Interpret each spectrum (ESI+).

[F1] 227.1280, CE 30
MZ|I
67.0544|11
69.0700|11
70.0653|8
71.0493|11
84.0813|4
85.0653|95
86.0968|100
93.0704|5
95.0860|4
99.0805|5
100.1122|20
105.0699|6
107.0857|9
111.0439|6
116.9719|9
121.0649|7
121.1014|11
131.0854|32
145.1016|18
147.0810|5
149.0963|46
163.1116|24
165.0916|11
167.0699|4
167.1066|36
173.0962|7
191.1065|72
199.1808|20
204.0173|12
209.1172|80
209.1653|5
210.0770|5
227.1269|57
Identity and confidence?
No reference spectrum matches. No confident formula. Mass differences fit H2O to 209.1172, 2 H2O to 191.1065, C2H4O2 to 167.1066, CH2O2 + H2O to 163.1116. Low-mass fragments fit 163.1116 C11H15O+, 149.0963 C10H13O+, 86.0968 C5H12N+, 85.0653 C5H9O+, 67.0544 C5H7+. Elutes at 5.4 min.

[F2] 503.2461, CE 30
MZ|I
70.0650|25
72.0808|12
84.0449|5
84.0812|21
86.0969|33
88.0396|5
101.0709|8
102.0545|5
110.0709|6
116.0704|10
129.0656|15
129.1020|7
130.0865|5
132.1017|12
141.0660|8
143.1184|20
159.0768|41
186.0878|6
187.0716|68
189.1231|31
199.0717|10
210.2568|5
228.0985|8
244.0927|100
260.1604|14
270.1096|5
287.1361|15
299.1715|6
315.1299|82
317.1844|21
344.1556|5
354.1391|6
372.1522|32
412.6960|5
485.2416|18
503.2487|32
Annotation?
C20H35N6O9+; most likely C20H34N6O9 as [M+H]+. No structure assigned. Elutes at 5.4 min.

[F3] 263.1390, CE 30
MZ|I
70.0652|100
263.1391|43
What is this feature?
C14H19N2O3+; most likely C14H18N2O3 as [M+H]+. No structure assigned. Elutes at 5.4 min.
Structure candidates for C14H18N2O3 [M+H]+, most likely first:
Prolylyphenylalanine, O=C(O)C(Cc1ccccc1)NC(=O)C1CCCN1, p=0.47
none of these, p=0.53

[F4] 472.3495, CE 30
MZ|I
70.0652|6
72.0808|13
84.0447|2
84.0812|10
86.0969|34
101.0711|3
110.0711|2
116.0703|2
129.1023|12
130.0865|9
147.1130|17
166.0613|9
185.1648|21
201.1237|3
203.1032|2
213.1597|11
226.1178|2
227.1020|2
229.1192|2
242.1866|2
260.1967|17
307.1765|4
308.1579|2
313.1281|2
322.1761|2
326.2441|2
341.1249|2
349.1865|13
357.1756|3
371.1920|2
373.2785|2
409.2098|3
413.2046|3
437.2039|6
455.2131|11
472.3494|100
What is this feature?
Peaks explained: 185.1648 C10H21N2O+, 86.0969 C5H12N+. C23H46N5O5+; most likely C23H45N5O5 as [M+H]+. No structure assigned. Likely class: Polypeptides. Elutes at 5.4 min.

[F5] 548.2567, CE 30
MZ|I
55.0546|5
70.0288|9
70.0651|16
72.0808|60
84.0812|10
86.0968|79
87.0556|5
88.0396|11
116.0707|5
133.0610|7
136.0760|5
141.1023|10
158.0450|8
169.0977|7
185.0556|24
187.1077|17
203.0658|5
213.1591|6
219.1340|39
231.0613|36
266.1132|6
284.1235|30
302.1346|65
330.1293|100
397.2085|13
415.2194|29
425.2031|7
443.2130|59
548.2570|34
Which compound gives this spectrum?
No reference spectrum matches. No confident formula. Low-mass fragments fit 88.0396 C3H6NO2+, 86.0968 C5H12N+, 84.0812 C5H10N+, 72.0808 C4H10N+, 70.0651 C4H8N+. Elutes at 5.4 min.

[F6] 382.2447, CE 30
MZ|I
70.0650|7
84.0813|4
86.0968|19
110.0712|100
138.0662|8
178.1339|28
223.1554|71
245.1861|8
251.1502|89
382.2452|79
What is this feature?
Tentatively CCC(C)C(NC(=O)C(NC(=O)C(N)Cc1cnc[nH]1)C(C)CC)C(=O)O or a related isomer (C18H31N5O4, [M+H]+). Likely class: Polypeptides. Elutes at 5.5 min.
Structure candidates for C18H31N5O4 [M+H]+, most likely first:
CC(C)CC(NC(=O)C(CC(C)C)NC(=O)C(N)Cc1cnc[nH]1)C(=O)O, p=0.16
CCC(C)C(NC(=O)C(CC(C)C)NC(=O)C(N)Cc1cnc[nH]1)C(=O)O, p=0.08
CCC(C)C(NC(=O)C(NC(=O)C(N)Cc1cnc[nH]1)C(C)CC)C(=O)O, p=0.08
CCC(C)C(NC(=O)C(N)Cc1cnc[nH]1)C(=O)NC(CC(C)C)C(=O)O, p=0.06
none of these, p=0.62

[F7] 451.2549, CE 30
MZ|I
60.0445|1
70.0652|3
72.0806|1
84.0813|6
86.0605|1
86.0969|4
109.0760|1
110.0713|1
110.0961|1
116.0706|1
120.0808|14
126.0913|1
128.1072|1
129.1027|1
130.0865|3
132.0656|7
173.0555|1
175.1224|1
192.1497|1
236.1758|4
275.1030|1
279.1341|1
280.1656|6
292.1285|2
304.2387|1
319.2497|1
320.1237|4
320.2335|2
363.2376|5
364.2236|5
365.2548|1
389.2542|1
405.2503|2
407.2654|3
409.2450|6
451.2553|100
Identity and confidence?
Tentative composition C22H35N4O6+. Elutes at 5.5 min.

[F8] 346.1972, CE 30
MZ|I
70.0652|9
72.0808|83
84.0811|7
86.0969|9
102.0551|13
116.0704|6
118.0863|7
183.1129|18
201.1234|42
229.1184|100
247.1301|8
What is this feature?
C15H28N3O6+; most likely C15H27N3O6 as [M+H]+. No structure assigned. Elutes at 5.5 min.
Structure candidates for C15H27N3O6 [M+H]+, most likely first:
Val-Glu-Val, CC(C)C(N)C(=O)NC(CCC(=O)O)C(=O)NC(C(=O)O)C(C)C, p=0.28
Glu-Val-Val, CC(C)C(NC(=O)C(NC(=O)C(N)CCC(=O)O)C(C)C)C(=O)O, p=0.10
none of these, p=0.62

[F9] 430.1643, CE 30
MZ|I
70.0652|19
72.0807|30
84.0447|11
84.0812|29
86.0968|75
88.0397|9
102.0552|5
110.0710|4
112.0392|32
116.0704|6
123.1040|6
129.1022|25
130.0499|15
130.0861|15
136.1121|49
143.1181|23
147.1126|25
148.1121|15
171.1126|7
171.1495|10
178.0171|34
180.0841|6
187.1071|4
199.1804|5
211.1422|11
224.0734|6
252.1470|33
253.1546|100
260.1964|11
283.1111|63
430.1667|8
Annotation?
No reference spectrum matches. Tentative formulas, best first: C18H28N3O7S+ 0.48. Low-mass fragments fit 136.1121 C9H14N+, 112.0392 C5H6NO2+, 86.0968 C5H12N+, 84.0812 C5H10N+, 72.0807 C4H10N+. Elutes at 5.5 min.

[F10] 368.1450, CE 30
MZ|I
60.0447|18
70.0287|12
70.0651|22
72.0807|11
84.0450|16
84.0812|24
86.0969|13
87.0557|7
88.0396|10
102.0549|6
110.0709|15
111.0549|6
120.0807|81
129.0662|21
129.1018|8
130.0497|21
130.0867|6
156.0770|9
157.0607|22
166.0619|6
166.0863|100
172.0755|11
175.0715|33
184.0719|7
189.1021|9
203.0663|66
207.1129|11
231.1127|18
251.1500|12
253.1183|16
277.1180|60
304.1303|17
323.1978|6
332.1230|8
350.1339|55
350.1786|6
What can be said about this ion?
Fragment formulas: 350.1339 C16H20N3O6+, 277.1180 C14H17N2O4+, 203.0663 C7H11N2O5+, 175.0715 C6H11N2O4+, 166.0863 C9H12NO2+, 120.0807 C8H10N+. Tentatively Ser-Asp-Phe, NC(CO)C(=O)NC(CC(=O)O)C(=O)NC(Cc1ccccc1)C(=O)O or a related isomer (C16H21N3O7, [M+H]+). Elutes at 5.5 min.

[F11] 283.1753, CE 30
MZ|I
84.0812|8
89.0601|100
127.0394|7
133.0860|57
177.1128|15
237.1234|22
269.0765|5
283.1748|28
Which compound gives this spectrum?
[M+H]+ of C12H26O7, probably Hexaethylene glycol, OCCOCCOCCOCCOCCOCCO. Likely class: Organooxygen compounds. Elutes at 5.5 min.
Structure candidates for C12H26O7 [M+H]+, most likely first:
Hexaethylene glycol, OCCOCCOCCOCCOCCOCCO, p=0.80
none of these, p=0.20

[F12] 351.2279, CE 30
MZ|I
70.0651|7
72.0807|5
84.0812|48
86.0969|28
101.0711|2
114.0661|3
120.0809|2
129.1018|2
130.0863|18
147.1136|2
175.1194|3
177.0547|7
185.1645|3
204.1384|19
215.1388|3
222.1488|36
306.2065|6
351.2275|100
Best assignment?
Assigned ions: 222.1488 C13H20NO2+, 84.0812 C5H10N+. C19H31N2O4+; most likely C19H30N2O4 as [M+H]+. No structure assigned. Elutes at 5.5 min.

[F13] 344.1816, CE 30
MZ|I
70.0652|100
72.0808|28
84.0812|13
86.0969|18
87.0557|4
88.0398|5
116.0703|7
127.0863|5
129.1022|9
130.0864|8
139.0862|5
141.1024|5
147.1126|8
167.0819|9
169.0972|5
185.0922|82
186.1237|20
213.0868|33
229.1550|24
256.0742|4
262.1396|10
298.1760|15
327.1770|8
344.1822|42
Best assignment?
Fragment formulas: 185.0922 C8H13N2O3+, 70.0652 C4H8N+. Tentatively Asp-Pro-Ile, CCC(C)C(NC(=O)C1CCCN1C(=O)C(N)CC(=O)O)C(=O)O or a related isomer (C15H25N3O6, [M+H]+). Elutes at 5.5 min.
Structure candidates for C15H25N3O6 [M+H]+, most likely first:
Asp-Pro-Ile, CCC(C)C(NC(=O)C1CCCN1C(=O)C(N)CC(=O)O)C(=O)O, p=0.25
Asp-Pro-Leu, CC(C)CC(NC(=O)C1CCCN1C(=O)C(N)CC(=O)O)C(=O)O, p=0.05
Asp-Ile-Pro, CCC(C)C(NC(=O)C(N)CC(=O)O)C(=O)N1CCCC1C(=O)O, p=0.04
Pro-Asp-Ile, CCC(C)C(NC(=O)C(CC(=O)O)NC(=O)C1CCCN1)C(=O)O, p=0.03
none of these, p=0.63

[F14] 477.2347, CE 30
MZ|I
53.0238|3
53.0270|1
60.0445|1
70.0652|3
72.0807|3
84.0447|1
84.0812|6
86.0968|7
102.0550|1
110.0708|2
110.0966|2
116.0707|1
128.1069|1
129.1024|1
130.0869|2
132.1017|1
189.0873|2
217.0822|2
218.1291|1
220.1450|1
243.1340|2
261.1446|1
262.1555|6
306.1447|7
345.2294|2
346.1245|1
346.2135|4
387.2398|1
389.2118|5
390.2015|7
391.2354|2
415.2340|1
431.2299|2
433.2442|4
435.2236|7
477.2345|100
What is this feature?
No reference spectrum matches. Tentative formulas, best first: C23H33N4O7+ 0.44. Mass differences fit C2H2O to 435.2236, CO2 to 433.2442, CH2O2 to 431.2299, C3H2O3 to 391.2354. Low-mass fragments fit 110.0966 C7H12N+, 86.0968 C5H12N+, 84.0812 C5H10N+, 72.0807 C4H10N+, 70.0652 C4H8N+. Elutes at 5.5 min.

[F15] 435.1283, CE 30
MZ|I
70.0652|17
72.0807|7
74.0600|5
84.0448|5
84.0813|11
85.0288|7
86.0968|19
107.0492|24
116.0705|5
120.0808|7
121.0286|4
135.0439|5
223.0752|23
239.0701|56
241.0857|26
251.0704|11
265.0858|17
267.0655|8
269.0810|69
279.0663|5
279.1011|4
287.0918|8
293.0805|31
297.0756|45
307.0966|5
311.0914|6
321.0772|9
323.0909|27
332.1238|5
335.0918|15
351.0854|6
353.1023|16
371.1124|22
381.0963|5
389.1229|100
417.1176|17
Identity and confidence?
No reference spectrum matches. No confident formula. Mass differences fit H2O to 417.1176, CH2O2 to 389.1229, CH2O2 + H2O to 371.1124. Low-mass fragments fit 107.0492 C7H7O+, 86.0968 C5H12N+, 84.0813 C5H10N+, 72.0807 C4H10N+, 70.0652 C4H8N+. Elutes at 5.5 min.

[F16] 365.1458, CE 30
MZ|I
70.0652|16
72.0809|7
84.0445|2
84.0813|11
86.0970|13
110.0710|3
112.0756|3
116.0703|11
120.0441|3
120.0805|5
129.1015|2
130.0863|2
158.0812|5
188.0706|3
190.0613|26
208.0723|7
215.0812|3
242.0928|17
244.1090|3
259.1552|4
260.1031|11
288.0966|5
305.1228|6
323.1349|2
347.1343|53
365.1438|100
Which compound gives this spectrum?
Tentative composition C16H21N4O6+. Elutes at 5.5 min.

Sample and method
Acquired on: Thermo Q Exactive Orbitrap
Run type: pooled QC
This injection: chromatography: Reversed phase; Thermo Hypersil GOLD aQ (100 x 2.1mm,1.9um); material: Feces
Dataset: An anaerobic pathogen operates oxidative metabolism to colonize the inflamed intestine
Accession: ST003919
